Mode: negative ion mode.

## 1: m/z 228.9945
68.996   999 (CF3-) / 112.987   314 / 182.990   87 (C3HF6O2-)
Result: Best ion formula, uncertain: C4H3F6O4-. Elutes at 1777 s. CE 53.

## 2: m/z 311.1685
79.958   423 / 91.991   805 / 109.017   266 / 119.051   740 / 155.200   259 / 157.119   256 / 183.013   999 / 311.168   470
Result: Ion formula C17H27O3S-; adduct and structure open. This scan alone may not settle the call. Elutes at 1784 s. CE 53.

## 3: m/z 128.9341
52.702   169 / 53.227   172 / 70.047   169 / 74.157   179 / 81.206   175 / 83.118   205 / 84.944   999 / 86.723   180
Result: Reads as inorganic or metal-containing ion. This scan alone may not settle the call. Elutes at 1775 s. CE 53.

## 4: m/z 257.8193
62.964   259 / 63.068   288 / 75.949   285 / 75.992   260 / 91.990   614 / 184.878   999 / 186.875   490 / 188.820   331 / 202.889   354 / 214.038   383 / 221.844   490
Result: Reads as inorganic or metal-containing ion. Elutes at 1788 s. CE 53.

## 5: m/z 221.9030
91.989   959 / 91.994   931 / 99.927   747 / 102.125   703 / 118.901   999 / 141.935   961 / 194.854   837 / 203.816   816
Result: Reads as inorganic or metal-containing ion. Elutes at 1768 s. CE 53.

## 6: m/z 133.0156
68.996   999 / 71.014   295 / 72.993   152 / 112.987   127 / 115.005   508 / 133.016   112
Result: Best ion formula, uncertain: C5HN4O-. This scan alone may not settle the call. Much of the strong signal is not assigned to this ion. The spectrum may be mixed. Elutes at 1784 s. CE 53.

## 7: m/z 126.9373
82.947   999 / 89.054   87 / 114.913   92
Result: Reads as inorganic or metal-containing ion. This scan alone may not settle the call. Elutes at 1787 s. CE 53.

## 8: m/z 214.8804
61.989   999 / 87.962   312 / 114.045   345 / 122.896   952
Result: Reads as inorganic or metal-containing ion. This scan alone may not settle the call. Elutes at 1778 s. CE 53.

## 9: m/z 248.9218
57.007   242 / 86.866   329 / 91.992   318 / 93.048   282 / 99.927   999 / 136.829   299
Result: Reads as inorganic or metal-containing ion. This scan alone may not settle the call. Elutes at 1781 s. CE 53.

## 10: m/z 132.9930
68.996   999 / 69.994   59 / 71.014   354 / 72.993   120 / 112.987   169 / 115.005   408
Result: No annotation. The spectrum may be mixed. Elutes at 1777 s. CE 53.

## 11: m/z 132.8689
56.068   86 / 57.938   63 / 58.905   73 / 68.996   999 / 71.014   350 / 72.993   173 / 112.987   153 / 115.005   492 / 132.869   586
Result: Unknown. The spectrum may be mixed. Elutes at 1774 s. CE 53.

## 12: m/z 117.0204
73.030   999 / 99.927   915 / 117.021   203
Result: Reads as inorganic or metal-containing ion. This scan alone may not settle the call. Elutes at 1775 s. CE 53.

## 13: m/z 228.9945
59.999   41 / 60.014   33 / 61.988   51 / 68.996   999 (CF3-) / 69.999   326 / 75.885   32 / 91.992   52 / 112.987   129 / 113.991   146 / 183.994   62
Result: Best ion formula, uncertain: C4H3F6O4-. This scan alone may not settle the call. Elutes at 1771 s. CE 53.

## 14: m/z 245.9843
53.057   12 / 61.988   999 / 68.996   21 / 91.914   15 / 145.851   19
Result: Candidate ion formulas, none certain: C4H9NO7PS- 0.22. Elutes at 1790 s. CE 53.

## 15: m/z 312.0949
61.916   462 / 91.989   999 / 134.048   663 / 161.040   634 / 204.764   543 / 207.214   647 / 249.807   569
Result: Best ion formula, uncertain: C11H14N5O6-. This scan alone may not settle the call. Much of the strong signal is not assigned to this ion. Elutes at 1778 s. CE 53.

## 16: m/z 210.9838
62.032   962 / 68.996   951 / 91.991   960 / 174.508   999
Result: Best ion formula, uncertain: C4HF6O3-. Another ion of the same compound would help confirm this. Much of the strong signal is not assigned to this ion. Elutes at 1781 s. CE 53.

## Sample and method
MS platform: Thermo Q Exactive Orbitrap
Run details: run type: pooled QC; treatment group: Quality Control; sample source: Quality Control; chromatography: HILIC; Merck SeQuant ZIC-HILIC (150 x 2.1 mm, 5 µm); material: Duodenum
Project: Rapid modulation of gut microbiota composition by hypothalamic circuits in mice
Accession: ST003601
